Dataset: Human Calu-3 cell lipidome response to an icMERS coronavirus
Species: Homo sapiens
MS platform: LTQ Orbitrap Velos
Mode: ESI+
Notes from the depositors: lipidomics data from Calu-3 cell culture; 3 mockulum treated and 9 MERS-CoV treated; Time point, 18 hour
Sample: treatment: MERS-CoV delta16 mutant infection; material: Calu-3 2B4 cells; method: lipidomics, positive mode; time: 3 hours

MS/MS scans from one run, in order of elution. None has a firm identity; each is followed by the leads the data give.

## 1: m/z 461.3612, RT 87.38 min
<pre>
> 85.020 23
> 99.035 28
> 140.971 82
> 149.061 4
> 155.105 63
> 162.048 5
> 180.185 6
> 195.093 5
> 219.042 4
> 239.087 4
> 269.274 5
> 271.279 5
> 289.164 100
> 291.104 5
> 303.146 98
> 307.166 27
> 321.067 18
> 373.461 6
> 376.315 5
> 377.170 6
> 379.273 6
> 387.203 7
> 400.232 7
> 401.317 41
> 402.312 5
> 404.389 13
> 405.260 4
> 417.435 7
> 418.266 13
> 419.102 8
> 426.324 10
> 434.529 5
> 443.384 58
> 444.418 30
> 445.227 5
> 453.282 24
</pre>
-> Tentative composition C29H49O4+. This scan alone may not settle the call. Much of the strong signal is not assigned to this ion.

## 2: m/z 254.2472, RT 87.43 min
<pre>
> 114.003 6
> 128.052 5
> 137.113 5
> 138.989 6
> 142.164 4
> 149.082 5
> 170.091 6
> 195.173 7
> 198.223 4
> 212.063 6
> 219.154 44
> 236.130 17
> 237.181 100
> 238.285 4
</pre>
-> Tentative composition C16H32NO+. Much of the strong signal is not assigned to this ion.

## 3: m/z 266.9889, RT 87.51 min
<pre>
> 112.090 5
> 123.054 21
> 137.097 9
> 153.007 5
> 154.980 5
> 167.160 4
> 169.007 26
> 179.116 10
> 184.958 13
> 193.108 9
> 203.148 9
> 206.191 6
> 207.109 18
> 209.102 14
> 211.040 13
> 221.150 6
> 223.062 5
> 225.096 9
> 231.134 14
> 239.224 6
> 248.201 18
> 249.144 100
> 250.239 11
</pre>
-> Likely inorganic or metal-containing ion. This scan alone may not settle the call. (p = 0.78)

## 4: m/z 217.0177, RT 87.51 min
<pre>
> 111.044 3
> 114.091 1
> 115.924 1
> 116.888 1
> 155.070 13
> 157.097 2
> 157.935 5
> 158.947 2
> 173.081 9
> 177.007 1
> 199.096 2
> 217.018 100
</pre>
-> By mass alone: 111.044 C6H7O2+. No formula scored well. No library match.

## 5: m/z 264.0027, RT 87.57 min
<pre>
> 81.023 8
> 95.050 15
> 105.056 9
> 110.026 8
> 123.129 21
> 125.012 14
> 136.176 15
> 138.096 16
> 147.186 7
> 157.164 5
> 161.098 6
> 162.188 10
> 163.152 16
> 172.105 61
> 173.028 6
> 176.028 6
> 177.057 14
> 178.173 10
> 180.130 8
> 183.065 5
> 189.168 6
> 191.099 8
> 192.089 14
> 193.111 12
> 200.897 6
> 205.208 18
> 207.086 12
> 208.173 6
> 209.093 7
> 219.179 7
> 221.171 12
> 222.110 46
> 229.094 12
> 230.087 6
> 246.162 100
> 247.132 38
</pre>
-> Likely inorganic or metal-containing ion. This scan alone may not settle the call. (p = 0.78)

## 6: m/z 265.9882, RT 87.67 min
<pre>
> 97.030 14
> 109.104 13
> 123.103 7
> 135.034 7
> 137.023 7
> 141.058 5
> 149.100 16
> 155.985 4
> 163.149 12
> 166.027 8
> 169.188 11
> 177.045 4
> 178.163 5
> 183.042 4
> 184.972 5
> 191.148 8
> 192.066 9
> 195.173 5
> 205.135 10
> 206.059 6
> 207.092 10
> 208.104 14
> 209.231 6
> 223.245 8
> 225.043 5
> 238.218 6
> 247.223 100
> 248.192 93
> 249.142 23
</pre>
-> Likely inorganic or metal-containing ion. This scan alone may not settle the call. (p = 0.78)

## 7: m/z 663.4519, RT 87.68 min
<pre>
> 439.202 13 <C26H32O4P+>
> 495.265 100 <C30H40O4P+>
> 551.327 69 <C34H48O4P+>
> 607.390 19 <C38H56O4P+>
</pre>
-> [M+H]+ of C42H63O4P; best candidate, uncertain: Tris(2,4-di-tert-butylphenyl)phosphate, CC(C)(C)c1ccc(OP(=O)(Oc2ccc(C(C)(C)C)cc2C(C)(C)C)Oc2ccc(C(C)(C)C)cc2C(C)(C)C)c(C(C)(C)C)c1. (p = 0.54).
Ranked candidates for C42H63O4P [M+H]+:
- 54% Tris(2,4-di-tert-butylphenyl)phosphate, CC(C)(C)c1ccc(OP(=O)(Oc2ccc(C(C)(C)C)cc2C(C)(C)C)Oc2ccc(C(C)(C)C)cc2C(C)(C)C)c(C(C)(C)C)c1
- 4% tris(3,5-ditert-butylphenyl) phosphate, CC(C)(C)c1cc(OP(=O)(Oc2cc(C(C)(C)C)cc(C(C)(C)C)c2)Oc2cc(C(C)(C)C)cc(C(C)(C)C)c2)cc(C(C)(C)C)c1
- 42% other

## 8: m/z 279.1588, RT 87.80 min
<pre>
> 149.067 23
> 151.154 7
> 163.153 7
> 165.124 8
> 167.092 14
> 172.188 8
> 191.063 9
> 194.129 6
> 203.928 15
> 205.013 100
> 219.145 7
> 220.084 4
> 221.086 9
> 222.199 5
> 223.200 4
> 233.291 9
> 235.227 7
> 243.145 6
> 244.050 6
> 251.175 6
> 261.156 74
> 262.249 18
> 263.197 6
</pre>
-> Ion formula C16H23O4+; adduct and structure open. This scan alone may not settle the call. Much of the strong signal is not assigned to this ion.

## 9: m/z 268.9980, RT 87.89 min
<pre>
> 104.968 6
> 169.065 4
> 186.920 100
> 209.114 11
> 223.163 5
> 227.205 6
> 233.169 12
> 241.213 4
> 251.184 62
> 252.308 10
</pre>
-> Reads as salt cluster ion (C6H9O6Na4+). This scan alone may not settle the call. (p = 0.95)

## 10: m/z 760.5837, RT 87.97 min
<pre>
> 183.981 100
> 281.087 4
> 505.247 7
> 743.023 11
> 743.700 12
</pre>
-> Tentative composition C42H83NO8P+. This scan alone may not settle the call.

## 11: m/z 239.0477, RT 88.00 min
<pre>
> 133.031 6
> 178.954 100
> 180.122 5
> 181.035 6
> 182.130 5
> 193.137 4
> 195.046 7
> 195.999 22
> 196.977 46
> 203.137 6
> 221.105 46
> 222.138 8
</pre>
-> Likely inorganic or metal-containing ion. This scan alone may not settle the call. (p = 0.78)

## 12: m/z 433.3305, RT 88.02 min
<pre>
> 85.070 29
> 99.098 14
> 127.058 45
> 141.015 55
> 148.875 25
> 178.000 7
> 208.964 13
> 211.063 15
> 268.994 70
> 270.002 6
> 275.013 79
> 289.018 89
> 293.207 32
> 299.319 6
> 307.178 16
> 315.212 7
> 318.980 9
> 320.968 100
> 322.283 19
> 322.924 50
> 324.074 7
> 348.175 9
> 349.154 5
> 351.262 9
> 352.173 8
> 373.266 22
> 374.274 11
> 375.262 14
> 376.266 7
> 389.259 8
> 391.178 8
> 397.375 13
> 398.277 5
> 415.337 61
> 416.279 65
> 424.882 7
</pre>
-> Tentative composition C27H45O4+. This scan alone may not settle the call. Much of the strong signal is not assigned to this ion.

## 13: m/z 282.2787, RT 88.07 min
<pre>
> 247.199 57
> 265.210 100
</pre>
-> Tentative composition C18H36NO+. This scan alone may not settle the call. Much of the strong signal is not assigned to this ion.

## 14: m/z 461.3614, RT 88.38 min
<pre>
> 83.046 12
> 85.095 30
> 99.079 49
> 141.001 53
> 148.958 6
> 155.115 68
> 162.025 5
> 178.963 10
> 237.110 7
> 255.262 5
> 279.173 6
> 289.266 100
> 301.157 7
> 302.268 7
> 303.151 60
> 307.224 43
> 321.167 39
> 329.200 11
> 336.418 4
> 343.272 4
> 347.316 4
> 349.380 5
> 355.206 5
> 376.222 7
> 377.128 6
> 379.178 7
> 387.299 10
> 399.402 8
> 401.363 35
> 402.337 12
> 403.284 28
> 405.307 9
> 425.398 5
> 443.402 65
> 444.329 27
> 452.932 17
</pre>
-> Tentative composition C29H49O4+. This scan alone may not settle the call. Much of the strong signal is not assigned to this ion.

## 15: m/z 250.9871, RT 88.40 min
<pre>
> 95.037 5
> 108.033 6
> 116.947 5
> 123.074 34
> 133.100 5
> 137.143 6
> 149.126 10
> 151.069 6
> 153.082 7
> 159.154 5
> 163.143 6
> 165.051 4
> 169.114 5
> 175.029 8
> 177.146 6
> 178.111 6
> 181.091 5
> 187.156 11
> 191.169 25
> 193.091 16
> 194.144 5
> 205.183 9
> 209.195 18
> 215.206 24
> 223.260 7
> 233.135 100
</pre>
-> Likely inorganic or metal-containing ion. This scan alone may not settle the call. (p = 0.78)

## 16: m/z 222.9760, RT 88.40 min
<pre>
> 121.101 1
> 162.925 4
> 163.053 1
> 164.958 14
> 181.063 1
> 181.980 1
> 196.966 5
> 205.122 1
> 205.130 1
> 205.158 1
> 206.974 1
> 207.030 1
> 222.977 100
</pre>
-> Likely inorganic or metal-containing ion. (p = 0.80)
